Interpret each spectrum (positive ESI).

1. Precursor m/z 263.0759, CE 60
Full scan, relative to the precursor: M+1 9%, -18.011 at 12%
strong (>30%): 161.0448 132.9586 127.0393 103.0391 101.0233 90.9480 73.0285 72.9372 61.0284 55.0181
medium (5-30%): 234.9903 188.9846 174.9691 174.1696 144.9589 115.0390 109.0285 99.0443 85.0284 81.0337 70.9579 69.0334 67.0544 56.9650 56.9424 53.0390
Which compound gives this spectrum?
Losses from the precursor: C6H10O5 to 101.0233. Fragments: 161.0448 C6H9O5+, 103.0391 C4H7O3+, 101.0233 C4H5O3+. Ion formula probably C10H15O8+. Retention time: 86 s.
Structure candidates for C10H14O8 [M+H]+, most likely first: OC1=C2OCC3OC(OCC(O2)C1O)C(O)C3O (14%); succinyl lactate, CC(O)C(=O)OC(=O)CCC(=O)OC(=O)C(C)O (6%); none of these (80%)

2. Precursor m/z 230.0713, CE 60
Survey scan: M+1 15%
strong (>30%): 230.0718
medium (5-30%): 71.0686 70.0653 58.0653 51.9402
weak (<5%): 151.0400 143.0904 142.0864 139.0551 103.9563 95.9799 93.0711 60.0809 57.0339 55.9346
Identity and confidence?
Small ions: 60.0809 C3H10N+, 58.0653 C3H8N+, 57.0339 C3H5O+. No formula scored well. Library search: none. Retention time: 62 s.

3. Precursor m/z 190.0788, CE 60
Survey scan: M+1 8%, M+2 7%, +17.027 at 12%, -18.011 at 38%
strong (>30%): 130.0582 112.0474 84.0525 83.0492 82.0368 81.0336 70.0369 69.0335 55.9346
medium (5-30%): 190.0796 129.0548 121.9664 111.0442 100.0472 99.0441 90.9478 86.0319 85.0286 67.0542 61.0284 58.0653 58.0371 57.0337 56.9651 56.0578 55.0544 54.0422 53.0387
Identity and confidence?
Losses from the precursor: C2H4O2 to 130.0582. Composition C8H13O5+; not identified further. What was isolated is the M+1 isotope of that ion. Retention time: 54 s.

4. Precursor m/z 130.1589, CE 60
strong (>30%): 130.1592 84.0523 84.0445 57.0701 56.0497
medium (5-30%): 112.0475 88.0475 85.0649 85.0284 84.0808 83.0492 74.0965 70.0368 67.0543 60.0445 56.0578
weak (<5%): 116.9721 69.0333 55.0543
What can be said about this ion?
Main product ions: 74.0965 C4H12N+, 57.0701 C4H9+, 55.0543 C4H7+. Ion formula probably C8H20N+. The spectrum may be mixed. Retention time: 68 s.

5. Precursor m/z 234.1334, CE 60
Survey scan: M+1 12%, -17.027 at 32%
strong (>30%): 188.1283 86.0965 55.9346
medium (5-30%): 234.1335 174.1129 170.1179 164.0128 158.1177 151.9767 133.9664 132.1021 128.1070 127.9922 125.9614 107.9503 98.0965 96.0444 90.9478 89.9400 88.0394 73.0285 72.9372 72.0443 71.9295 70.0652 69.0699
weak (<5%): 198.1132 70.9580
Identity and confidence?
Losses from the precursor: CH2O2 to 188.1283, C2H4O2 to 174.1129. Fragment formulas: 188.1283 C9H18NO3+, 174.1129 C8H16NO3+, 132.1021 C6H14NO2+, 128.1070 C7H14NO+, 86.0965 C5H12N+, 69.0699 C5H9+. Likely formula C10H19NO5 ([M+H]+, ion C10H20NO5+). Retention time: 64 s.
Structure candidates for C10H19NO5 [M+H]+, most likely first: CC(C)CC(NCC(O)CC(=O)O)C(=O)O (in silico) (16%); none of these (84%)

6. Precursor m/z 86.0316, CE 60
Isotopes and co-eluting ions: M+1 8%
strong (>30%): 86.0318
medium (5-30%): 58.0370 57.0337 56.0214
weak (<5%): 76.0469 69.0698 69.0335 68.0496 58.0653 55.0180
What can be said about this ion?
Losses from the precursor: CO to 58.0370, CH2O to 56.0214. Composition C4H5O2+; not identified further. What was isolated is the M+1 isotope of that ion. Retention time: 53 s.

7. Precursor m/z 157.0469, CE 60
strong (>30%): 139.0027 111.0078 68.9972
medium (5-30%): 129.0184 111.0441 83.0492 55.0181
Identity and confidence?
Ion formula probably C5H10NaO4+. This ion alone may not settle the call. The spectrum may be mixed. Retention time: 42 s.

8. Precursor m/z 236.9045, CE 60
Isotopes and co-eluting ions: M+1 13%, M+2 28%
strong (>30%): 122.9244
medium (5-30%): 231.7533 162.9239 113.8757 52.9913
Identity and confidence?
Reads as inorganic or metal-containing ion. Retention time: 26 s.

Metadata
Species: Cormus domestica
MS platform: Thermo Q Exactive Orbitrap
Method: positive mode, data-dependent top5 MS2
Material: fruit
Extract: ethanol:water 4:1
Time: T2 (ripening stage 2)
Sample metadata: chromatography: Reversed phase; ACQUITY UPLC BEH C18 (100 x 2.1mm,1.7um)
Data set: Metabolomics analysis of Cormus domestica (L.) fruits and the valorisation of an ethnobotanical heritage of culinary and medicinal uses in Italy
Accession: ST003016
